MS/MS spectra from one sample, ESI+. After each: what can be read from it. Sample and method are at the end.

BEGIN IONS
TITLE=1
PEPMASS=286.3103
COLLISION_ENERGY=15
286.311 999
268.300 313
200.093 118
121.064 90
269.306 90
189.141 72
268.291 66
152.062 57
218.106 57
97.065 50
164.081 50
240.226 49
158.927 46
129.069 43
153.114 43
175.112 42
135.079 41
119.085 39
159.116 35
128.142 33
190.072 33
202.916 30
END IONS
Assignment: Best ion formula, uncertain: C18H40NO+. Elutes at 16.4 min.

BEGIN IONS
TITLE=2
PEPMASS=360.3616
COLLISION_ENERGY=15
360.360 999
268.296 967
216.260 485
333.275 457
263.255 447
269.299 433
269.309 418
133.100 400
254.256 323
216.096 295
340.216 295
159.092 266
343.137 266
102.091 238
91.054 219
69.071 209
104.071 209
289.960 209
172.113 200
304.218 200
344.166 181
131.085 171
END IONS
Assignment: Tentatively Cetalkonium, CCCCCCCCCCCCCCCC[N+](C)(C)Cc1ccccc1 or a related isomer (C25H46N, [M]+). Much of the strong signal is not assigned to this ion. Elutes at 16.0 min.

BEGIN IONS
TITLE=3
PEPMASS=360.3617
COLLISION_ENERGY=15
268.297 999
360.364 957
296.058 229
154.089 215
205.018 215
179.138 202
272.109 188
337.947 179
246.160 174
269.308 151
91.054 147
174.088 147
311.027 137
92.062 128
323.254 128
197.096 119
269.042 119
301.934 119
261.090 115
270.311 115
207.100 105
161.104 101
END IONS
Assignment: Tentatively Cetalkonium, CCCCCCCCCCCCCCCC[N+](C)(C)Cc1ccccc1 or a related isomer (C25H46N, [M]+). Elutes at 16.2 min.

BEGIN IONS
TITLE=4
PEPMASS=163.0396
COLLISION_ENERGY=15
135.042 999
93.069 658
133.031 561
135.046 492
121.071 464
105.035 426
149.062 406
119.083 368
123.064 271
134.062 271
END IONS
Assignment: Best ion formula, uncertain: C9H7O3+. Elutes at 16.1 min.

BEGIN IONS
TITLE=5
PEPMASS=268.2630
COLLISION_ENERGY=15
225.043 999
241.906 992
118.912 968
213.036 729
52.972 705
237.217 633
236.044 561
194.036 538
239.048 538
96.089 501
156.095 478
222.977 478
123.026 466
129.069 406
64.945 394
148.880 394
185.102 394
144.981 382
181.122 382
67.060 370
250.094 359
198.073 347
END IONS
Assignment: Not annotated. Elutes at 16.2 min.

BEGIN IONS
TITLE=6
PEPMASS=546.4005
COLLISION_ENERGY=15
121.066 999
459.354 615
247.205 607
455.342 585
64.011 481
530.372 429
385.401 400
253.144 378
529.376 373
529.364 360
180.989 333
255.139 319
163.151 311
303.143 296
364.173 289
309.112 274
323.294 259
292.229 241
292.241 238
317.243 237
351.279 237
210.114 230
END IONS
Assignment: Precursor loses NH3 to 529.376. Elutes at 16.3 min.

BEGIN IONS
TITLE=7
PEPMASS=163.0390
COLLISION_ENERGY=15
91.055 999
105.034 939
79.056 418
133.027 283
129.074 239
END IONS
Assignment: Best ion formula, uncertain: C9H7O3+. Estimated probability 0.73. Elutes at 16.4 min.
Annotated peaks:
  133.027 C8H5O2+ (loss of CH2O)
  105.034 C7H5O+ (loss of C2H2O2)
  91.055 C7H7+ (loss of C2O3)

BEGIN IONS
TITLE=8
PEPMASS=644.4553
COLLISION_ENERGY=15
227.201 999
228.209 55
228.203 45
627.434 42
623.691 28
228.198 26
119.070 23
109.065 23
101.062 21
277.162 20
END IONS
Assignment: Ranked ion formulas (unconfirmed): C31H66NO12+ 0.24. Elutes at 16.0 min.

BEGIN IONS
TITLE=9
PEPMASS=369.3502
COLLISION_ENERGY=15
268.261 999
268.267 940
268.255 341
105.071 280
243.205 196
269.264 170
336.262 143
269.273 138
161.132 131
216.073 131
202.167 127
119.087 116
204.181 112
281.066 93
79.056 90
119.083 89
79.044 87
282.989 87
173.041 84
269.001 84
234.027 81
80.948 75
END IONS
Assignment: Best ion formula, uncertain: C27H45+. The call may need more than this one scan. Much of the strong signal is not assigned to this ion. Elutes at 16.2 min.

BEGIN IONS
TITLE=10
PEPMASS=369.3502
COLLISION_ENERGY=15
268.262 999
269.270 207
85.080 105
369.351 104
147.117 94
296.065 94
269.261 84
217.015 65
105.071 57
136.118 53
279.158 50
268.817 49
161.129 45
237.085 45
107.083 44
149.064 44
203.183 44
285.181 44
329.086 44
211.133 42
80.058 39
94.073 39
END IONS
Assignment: Ranked ion formulas (unconfirmed): C22H45N2O2+ 0.14. Elutes at 16.2 min.

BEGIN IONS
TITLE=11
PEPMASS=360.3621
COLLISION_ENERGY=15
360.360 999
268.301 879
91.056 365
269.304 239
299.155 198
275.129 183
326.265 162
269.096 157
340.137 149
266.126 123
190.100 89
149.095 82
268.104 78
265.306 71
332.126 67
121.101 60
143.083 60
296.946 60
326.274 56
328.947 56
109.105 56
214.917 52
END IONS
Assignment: Tentatively Cetalkonium, CCCCCCCCCCCCCCCC[N+](C)(C)Cc1ccccc1 or a related isomer (C25H46N, [M]+). Elutes at 16.3 min.

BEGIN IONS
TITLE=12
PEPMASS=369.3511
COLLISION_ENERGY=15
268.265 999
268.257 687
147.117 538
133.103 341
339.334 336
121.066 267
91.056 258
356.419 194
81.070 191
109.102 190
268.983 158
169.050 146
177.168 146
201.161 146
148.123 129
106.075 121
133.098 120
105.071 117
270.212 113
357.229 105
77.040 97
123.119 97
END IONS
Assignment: Best ion formula, uncertain: C27H45+. The call may need more than this one scan. Much of the strong signal is not assigned to this ion. Elutes at 16.3 min.

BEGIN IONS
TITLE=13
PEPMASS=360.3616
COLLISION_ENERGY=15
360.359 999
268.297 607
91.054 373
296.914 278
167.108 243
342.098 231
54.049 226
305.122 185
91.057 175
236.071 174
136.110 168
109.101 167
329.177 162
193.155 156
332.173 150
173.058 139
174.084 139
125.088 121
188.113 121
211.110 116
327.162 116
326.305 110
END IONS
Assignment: Tentatively Cetalkonium, CCCCCCCCCCCCCCCC[N+](C)(C)Cc1ccccc1 or a related isomer (C25H46N, [M]+). Much of the strong signal is not assigned to this ion. Elutes at 16.0 min.

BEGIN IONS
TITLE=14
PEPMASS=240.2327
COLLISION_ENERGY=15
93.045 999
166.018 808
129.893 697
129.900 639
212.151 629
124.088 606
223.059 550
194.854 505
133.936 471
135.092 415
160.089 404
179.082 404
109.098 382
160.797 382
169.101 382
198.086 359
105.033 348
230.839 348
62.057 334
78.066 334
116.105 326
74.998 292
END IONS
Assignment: Unknown. Elutes at 16.3 min.

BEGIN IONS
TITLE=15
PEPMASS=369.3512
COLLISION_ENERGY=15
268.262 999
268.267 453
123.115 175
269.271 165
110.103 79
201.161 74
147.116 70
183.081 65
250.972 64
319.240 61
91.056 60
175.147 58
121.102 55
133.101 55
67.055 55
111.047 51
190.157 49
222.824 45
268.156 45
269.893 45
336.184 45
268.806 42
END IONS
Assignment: Best ion formula, uncertain: C27H45+. The call may need more than this one scan. Much of the strong signal is not assigned to this ion. Elutes at 16.0 min.

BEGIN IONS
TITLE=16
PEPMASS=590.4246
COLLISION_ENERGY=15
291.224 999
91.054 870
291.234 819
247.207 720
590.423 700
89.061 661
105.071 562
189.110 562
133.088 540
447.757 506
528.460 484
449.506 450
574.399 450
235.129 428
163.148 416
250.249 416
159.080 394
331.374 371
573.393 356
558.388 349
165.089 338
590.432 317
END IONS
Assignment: Best ion formula, uncertain: C31H60NO9+. Estimated probability 0.57. Elutes at 16.4 min.
Annotated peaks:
  590.423 C31H60NO9+ precursor
  574.399 C30H56NO9+ (loss of CH4)
  573.393 C31H57O9+ (loss of NH3)
  250.249 C17H32N+
  247.207 C17H27O+
  235.129 C14H19O3+
  189.110 C9H17O4+
  165.089 C10H13O2+
  163.148 C12H19+
  159.080 C11H11O+
  105.071 C8H9+
  91.054 C7H7+

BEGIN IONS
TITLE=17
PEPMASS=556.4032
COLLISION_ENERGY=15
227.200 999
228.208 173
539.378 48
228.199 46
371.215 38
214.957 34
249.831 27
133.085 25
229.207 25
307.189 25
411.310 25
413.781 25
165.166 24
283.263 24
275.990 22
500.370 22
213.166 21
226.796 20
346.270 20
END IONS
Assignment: Ranked ion formulas (unconfirmed): C26H59N3O7P+ 0.12. Elutes at 16.0 min.

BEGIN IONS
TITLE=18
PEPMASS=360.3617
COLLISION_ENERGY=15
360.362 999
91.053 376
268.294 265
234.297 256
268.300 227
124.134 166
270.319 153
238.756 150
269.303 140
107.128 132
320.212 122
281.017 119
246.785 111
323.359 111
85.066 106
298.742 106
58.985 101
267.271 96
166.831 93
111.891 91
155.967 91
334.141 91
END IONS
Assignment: Tentatively Cetalkonium, CCCCCCCCCCCCCCCC[N+](C)(C)Cc1ccccc1 or a related isomer (C25H46N, [M]+). Much of the strong signal is not assigned to this ion. Elutes at 16.2 min.

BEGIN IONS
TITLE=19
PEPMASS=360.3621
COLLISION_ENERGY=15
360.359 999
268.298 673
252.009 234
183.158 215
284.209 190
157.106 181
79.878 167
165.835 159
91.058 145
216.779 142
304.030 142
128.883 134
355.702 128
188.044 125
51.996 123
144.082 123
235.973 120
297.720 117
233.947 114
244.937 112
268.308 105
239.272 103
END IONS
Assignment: Tentatively Cetalkonium, CCCCCCCCCCCCCCCC[N+](C)(C)Cc1ccccc1 or a related isomer (C25H46N, [M]+). Much of the strong signal is not assigned to this ion. Elutes at 16.3 min.

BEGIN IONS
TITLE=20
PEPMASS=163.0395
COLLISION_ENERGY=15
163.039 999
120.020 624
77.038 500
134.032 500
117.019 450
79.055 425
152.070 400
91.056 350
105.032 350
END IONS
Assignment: Best ion formula, uncertain: C9H7O3+. Estimated probability 0.66. Elutes at 16.3 min.
Ranked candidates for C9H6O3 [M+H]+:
  26% 3-hydroxycumarine, O=c1oc2ccccc2cc1O
  4% c1cc2c(o1)COc1ccoc1-2
  70% none of these
Annotated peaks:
  163.039 C9H7O3+ precursor
  105.032 C7H5O+ (loss of C2H2O2)
  91.056 C7H7+ (loss of C2O3)
  79.055 C6H7+ (loss of C3O3)
  77.038 C6H5+ (loss of C3H2O3)

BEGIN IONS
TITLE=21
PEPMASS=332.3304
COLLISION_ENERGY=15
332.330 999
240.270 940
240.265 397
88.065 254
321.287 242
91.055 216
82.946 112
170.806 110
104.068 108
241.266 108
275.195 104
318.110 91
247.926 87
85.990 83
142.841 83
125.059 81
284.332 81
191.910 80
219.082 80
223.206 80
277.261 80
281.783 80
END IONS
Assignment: [M]+ of C23H42N; probably Benzyl-dimethyl-tetradecylammonium, CCCCCCCCCCCCCC[N+](C)(C)Cc1ccccc1 or a near isomer. Likely class: Benzene and substituted derivatives. Estimated probability 0.90. Elutes at 16.1 min.
Ranked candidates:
  32% Benzyl-dimethyl-tetradecylammonium, CCCCCCCCCCCCCC[N+](C)(C)Cc1ccccc1 as [M]+
  8% N-benzylhexadecan-1-amine, CCCCCCCCCCCCCCCCNCc1ccccc1 as [M+H]+
  6% Piptamine(antibiotic), CCCCCCCCCCCCCCCN(C)Cc1ccccc1 as [M+H]+
  54% none of these
Annotated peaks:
  332.330 C23H42N+ precursor
  240.270 C16H34N+ (loss of C7H8)
  240.265 C16H34N+ (loss of C7H8)
  91.055 C7H7+

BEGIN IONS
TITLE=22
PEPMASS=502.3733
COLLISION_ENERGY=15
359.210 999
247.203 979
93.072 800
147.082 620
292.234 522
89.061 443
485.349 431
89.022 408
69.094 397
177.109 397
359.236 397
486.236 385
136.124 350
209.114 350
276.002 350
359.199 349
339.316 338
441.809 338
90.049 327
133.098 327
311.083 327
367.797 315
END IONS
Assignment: Precursor loses NH3 to 485.349. Small ions: 89.061 C4H9O2+, 89.022 C3H5O3+. Elutes at 16.4 min.

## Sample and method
MS platform: Waters SYNAPT G2-S
